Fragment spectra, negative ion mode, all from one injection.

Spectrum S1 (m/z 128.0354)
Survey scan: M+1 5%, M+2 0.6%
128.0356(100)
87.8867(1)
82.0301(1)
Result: The ion is C5H6NO3-. A better scan would help confirm this. Retention time: 830 s. Collision energy 40.

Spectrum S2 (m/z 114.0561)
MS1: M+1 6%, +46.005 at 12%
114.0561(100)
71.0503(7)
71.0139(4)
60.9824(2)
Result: C5H8NO2-; most likely C5H9NO2 as [M-H]-. No structure assigned. (p = 0.73). Retention time: 835 s. Collision energy 40.
Fragment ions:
  114.0561 precursor
  71.0503 C4H7O-
  71.0139 C3H3O2-

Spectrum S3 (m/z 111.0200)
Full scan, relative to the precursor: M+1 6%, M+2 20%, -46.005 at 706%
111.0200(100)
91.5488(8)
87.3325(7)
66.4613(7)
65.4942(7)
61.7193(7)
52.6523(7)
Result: Ion formula probably C4H3N2O2-. A better scan would help confirm this. Retention time: 845 s. Collision energy 40.

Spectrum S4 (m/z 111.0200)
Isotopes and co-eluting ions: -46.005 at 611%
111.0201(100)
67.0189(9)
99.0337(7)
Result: The ion is C4H3N2O2-. A better scan would help confirm this. Retention time: 857 s. Collision energy 40.

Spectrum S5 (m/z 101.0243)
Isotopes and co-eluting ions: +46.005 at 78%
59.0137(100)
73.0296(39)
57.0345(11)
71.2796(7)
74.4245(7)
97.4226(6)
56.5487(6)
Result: The ion is C4H5O3-. Possibly formed in the source. (p = 1.00). Retention time: 864 s. Collision energy 40.
Fragment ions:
  73.0296 C3H5O2-
  59.0137 C2H3O2-
  57.0345 C3H5O-

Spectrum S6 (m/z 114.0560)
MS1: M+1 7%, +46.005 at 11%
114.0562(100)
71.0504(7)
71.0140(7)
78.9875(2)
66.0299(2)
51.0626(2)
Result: C5H8NO2-; most likely C5H9NO2 as [M-H]-. No structure assigned. (p = 0.75). Retention time: 871 s. Collision energy 40.
Fragment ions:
  114.0562 precursor
  71.0504 C4H7O-
  71.0140 C3H3O2-

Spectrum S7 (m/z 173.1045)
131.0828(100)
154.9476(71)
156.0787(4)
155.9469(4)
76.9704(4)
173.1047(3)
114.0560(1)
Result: [M-H]- of C6H14N4O2, probably Arginine, NC(N)=NCCCC(N)C(=O)O. Class: Carboxylic acids and derivatives. (p = 0.79) The spectrum may be mixed. Retention time: 885 s. Collision energy 40.
Fragment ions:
  173.1047 precursor
  156.0787 C6H10N3O2-
  131.0828 C5H11N2O2-
Candidates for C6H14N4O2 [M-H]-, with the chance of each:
  Arginine, NC(N)=NCCCC(N)C(=O)O, p=0.79
  none of these, p=0.21

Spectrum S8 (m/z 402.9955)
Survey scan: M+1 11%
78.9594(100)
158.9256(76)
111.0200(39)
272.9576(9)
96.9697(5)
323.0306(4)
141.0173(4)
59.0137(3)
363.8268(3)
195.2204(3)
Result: Tentatively Uridine 5'-diphosphate, O=c1ccn(C2OC(COP(=O)(O)OP(=O)(O)O)C(O)C2O)c(=O)[nH]1 (C9H14N2O12P2, [M-H]-). Class: Pyrimidine nucleotides. (p = 0.57). Retention time: 918 s. Collision energy 40.
Fragment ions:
  272.9576 C5H7O9P2-
  111.0200 C4H3N2O2-
  96.9697 H2O4P-
  78.9594 O3P-
Candidates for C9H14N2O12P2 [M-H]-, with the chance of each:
  Uridine 5'-diphosphate, O=c1ccn(C2OC(COP(=O)(O)OP(=O)(O)O)C(O)C2O)c(=O)[nH]1, p=0.57
  none of these, p=0.43

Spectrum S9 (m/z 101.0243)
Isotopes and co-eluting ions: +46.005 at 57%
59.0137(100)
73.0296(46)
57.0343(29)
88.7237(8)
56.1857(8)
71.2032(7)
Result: The ion is C4H5O3-. (p = 1.00). Retention time: 942 s. Collision energy 40.
Fragment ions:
  73.0296 C3H5O2-
  59.0137 C2H3O2-
  57.0343 C3H5O-

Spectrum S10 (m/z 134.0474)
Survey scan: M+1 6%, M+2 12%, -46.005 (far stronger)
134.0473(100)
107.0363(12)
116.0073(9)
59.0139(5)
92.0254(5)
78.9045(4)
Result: The ion is C5H4N5-. Retention time: 972 s. Collision energy 40.

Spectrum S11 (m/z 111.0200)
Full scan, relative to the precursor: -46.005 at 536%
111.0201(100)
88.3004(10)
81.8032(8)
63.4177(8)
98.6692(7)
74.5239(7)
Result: The ion is C4H3N2O2-. A better scan would help confirm this. Retention time: 1044 s. Collision energy 40.

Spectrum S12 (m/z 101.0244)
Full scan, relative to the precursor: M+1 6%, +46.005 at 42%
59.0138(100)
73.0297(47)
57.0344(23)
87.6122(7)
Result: The ion is C4H5O3-. (p = 1.00). Retention time: 1129 s. Collision energy 40.
Fragment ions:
  73.0297 C3H5O2-
  59.0138 C2H3O2-
  57.0344 C3H5O-

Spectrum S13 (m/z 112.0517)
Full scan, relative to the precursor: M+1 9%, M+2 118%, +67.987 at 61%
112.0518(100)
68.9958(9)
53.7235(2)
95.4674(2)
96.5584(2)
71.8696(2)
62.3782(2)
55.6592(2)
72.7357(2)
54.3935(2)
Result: The ion is C4H6N3O-. A better scan would help confirm this. Retention time: 1134 s. Collision energy 40.

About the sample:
Sample origin: Mus musculus
Acquired on: Thermo Q Exactive Plus Orbitrap
Study design: Bone marrow-derived macrophages from wild-type and ApoE-knockout mice were profiled by HILIC LC-MS metabolomics to test how ApoE affects mitochondrial and central carbon metabolism. Wild-type cells were also stimulated with IL-4.
Treatment: untreated
Genotype: ApoE knockout
Material: bone marrow-derived macrophages
Run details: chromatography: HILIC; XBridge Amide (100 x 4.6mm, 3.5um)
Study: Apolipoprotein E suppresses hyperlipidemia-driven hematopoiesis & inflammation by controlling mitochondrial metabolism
